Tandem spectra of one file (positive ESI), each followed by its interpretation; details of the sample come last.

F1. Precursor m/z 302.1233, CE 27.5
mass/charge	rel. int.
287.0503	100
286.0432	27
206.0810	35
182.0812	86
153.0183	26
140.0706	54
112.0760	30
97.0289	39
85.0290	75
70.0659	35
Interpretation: Likely formula C13H19NO7 ([M+H]+, ion C13H20NO7+).
Structure candidates for C13H19NO7 [M+H]+, most likely first: CCC1=C(C)C(=O)N(C2OC(CO)C(O)C(O)C2O)C1=O: 0.35; none of these: 0.65

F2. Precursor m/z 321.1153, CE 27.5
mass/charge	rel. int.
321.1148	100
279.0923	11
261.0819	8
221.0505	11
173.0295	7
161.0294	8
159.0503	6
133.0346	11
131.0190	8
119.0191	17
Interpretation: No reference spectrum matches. No formula scored well.

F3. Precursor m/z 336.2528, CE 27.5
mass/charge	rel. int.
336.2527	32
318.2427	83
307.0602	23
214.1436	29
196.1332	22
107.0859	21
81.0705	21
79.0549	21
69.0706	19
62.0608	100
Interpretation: Tentatively the lipid NAE 18:4;O (C20H33NO3, [M+H]+).

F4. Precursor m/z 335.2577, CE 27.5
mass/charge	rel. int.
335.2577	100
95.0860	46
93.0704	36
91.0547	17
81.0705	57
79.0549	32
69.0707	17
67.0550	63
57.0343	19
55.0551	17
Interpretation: Tentatively the lipid MG 18:3 (C21H36O4, [M+H-H2O]+).

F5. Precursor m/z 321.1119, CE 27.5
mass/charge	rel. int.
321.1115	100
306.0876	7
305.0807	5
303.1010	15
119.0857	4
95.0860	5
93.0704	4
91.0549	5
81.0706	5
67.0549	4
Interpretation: Likely formula C20H16O4 ([M+H]+, ion C20H17O4+).
Structure candidates for C20H16O4 [M+H]+, most likely first: Rubiginone B2, COc1cccc2c1C(=O)c1ccc3c(c1C2=O)C(=O)CC(C)C3: 0.07; Anhydrotuberosin, CC1(C)C=Cc2cc3c4c(oc3cc2O1)-c1ccc(O)cc1OC4: 0.05; CC1(C)C=Cc2cc3c(cc2O1)OCc1c-3oc2cc(O)ccc12: 0.04; none of these: 0.84

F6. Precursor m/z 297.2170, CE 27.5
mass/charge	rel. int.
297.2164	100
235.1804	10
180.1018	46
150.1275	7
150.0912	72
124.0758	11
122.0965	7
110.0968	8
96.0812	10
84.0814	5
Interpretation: Best ion formula, uncertain: C16H29N2O3+.

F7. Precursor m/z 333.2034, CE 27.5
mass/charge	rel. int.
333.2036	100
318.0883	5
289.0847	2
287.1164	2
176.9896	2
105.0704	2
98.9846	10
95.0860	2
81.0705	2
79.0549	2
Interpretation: Best ion formula, uncertain: C18H30NaO4+.

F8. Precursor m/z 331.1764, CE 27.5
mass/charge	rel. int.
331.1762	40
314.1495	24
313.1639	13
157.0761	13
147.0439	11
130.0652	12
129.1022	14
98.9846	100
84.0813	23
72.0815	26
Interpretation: Likely formula C17H22N4O3 ([M+H]+, ion C17H23N4O3+).
Structure candidates for C17H22N4O3 [M+H]+, most likely first: NCCCCC1NC(=O)C2CC3(O)c4ccccc4NC3N2C1=O (in silico): 0.15; none of these: 0.85

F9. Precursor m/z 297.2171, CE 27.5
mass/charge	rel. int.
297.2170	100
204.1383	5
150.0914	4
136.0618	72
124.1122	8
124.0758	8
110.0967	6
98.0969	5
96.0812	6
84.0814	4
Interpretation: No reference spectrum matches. No formula scored well. By mass alone: 150.0914 C9H12NO+, 124.1122 C8H14N+, 124.0758 C7H10NO+, 110.0967 C7H12N+, 98.0969 C6H12N+, 96.0812 C6H10N+, 84.0814 C5H10N+.

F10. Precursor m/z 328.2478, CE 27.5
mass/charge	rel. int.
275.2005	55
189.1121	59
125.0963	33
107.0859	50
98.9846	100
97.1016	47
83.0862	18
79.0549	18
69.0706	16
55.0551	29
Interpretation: Ion formula C18H34NO4+; adduct and structure open.

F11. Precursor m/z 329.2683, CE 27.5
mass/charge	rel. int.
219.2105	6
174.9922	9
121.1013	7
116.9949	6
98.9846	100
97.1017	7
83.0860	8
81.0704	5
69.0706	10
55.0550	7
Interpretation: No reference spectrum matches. No formula scored well. By mass alone: 121.1013 C9H13+, 97.1017 C7H13+, 83.0860 C6H11+, 81.0704 C6H9+.

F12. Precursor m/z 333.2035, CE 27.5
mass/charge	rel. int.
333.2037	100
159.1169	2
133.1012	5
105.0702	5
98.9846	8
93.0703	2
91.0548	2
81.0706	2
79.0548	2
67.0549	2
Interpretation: Likely formula C18H30O4 ([M+Na]+, ion C18H30NaO4+).

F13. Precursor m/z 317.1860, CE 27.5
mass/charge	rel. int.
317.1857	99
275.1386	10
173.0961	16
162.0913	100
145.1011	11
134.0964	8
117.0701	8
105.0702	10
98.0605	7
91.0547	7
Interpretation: Likely formula C18H24N2O3 ([M+H]+, ion C18H25N2O3+).

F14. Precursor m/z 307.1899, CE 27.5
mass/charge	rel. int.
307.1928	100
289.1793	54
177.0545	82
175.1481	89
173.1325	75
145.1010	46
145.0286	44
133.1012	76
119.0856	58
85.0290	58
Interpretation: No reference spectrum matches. No formula scored well. Precursor loses H2O to 289.1793, C5H8O4 to 175.1481. By mass alone: 173.1325 C13H17+, 145.1010 C11H13+, 133.1012 C10H13+, 119.0856 C9H11+, 85.0290 C4H5O2+.

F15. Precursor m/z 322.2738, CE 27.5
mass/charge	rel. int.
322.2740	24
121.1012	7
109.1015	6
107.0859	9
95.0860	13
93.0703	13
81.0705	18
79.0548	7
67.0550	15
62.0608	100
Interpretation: Tentatively the lipid NAE 18:3 (C20H35NO2, [M+H]+).

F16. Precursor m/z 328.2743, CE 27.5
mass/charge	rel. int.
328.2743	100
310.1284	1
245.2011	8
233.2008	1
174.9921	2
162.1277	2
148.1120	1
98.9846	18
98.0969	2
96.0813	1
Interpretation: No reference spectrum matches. No formula scored well. By mass alone: 162.1277 C11H16N+, 148.1120 C10H14N+, 98.0969 C6H12N+, 96.0813 C6H10N+.

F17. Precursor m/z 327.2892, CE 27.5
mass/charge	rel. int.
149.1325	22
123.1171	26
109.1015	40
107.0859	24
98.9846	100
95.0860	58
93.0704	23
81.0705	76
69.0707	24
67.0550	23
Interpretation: Ion formula C20H39O3+; adduct and structure open.

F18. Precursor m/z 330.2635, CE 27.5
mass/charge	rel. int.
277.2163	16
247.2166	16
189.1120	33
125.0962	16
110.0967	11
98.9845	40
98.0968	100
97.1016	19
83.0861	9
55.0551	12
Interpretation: Likely formula C18H35NO4 ([M+H]+, ion C18H36NO4+).

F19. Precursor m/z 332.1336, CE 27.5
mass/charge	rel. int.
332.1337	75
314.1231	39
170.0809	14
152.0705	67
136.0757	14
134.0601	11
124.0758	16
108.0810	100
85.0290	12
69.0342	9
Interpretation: Tentatively Pyridoxine + O-Hex, Cc1ncc(COC2OC(CO)C(O)C(O)C2O)c(CO)c1O or a related isomer (C14H21NO8, [M+H]+). Likely class: Pyridines and derivatives.
Structure candidates for C14H21NO8 [M+H]+, most likely first: Pyridoxine + O-Hex, Cc1ncc(COC2OC(CO)C(O)C(O)C2O)c(CO)c1O: 0.24; Cc1ncc(COCC2OC(O)C(O)C(O)C2O)c(CO)c1O: 0.06; Cc1ncc(COC2(CO)OC(CO)C(O)C2O)c(CO)c1O: 0.04; none of these: 0.66

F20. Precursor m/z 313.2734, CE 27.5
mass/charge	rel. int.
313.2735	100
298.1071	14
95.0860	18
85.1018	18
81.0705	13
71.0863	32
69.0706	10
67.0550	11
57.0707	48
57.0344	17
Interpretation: Likely the lipid MG 16:0 (C19H38O4, [M+H-H2O]+).

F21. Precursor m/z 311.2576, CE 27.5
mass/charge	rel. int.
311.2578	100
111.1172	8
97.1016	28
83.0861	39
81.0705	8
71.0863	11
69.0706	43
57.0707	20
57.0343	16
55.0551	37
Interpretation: Tentatively the lipid MG 16:1 (C19H36O4, [M+H-H2O]+).

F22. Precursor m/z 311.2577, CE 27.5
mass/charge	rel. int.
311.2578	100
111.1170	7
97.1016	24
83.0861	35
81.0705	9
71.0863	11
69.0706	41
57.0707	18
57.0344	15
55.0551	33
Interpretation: Tentatively the lipid MG 16:1 (C19H36O4, [M+H-H2O]+).

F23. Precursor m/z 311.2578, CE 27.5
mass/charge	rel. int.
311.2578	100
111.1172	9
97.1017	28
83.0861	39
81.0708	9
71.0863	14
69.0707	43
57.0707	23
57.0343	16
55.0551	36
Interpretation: Tentatively the lipid MG 16:1 (C19H36O4, [M+H-H2O]+).

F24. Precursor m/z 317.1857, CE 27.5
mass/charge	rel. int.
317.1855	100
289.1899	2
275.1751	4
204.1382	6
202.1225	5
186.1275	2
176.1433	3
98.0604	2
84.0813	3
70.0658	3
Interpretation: Likely formula C18H24N2O3 ([M+H]+, ion C18H25N2O3+).

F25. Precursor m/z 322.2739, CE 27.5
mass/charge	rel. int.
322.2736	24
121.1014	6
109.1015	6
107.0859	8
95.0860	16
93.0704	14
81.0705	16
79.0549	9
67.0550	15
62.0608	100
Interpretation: Tentatively the lipid NAE 18:3 (C20H35NO2, [M+H]+).

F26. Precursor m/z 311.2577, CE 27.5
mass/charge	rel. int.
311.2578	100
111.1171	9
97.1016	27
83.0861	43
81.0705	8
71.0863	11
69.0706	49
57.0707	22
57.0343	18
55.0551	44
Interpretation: Tentatively the lipid MG 16:1 (C19H36O4, [M+H-H2O]+).

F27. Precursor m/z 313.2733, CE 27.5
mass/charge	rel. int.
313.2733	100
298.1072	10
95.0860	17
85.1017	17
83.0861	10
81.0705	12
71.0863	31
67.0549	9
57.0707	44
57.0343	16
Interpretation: Likely the lipid MG 16:0 (C19H38O4, [M+H-H2O]+).

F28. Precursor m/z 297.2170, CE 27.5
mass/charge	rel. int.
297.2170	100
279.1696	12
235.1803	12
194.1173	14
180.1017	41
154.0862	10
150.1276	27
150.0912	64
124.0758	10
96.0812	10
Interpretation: Best ion formula, uncertain: C16H29N2O3+.

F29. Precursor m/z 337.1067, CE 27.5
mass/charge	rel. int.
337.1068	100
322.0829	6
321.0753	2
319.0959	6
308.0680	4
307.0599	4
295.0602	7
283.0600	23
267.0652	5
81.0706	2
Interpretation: Tentatively Alpinumisoflavone, CC1(C)C=Cc2c(cc3occ(-c4ccc(O)cc4)c(=O)c3c2O)O1 or a related isomer (C20H16O5, [M+H]+).
Structure candidates for C20H16O5 [M+H]+, most likely first: Alpinumisoflavone, CC1(C)C=Cc2c(cc3occ(-c4ccc(O)cc4)c(=O)c3c2O)O1: 0.22; none of these: 0.78

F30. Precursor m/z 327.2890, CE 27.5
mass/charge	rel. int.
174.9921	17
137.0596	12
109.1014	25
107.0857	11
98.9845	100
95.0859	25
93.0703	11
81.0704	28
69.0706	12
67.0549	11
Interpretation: Likely formula C20H38O3 ([M+H]+, ion C20H39O3+).

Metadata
Study organism: Ormosia hosiei
Mass spectrometer: Q Exactive
Study: Reference metabolome of Ormosia hosiei, several tissues, redundant spectra removed
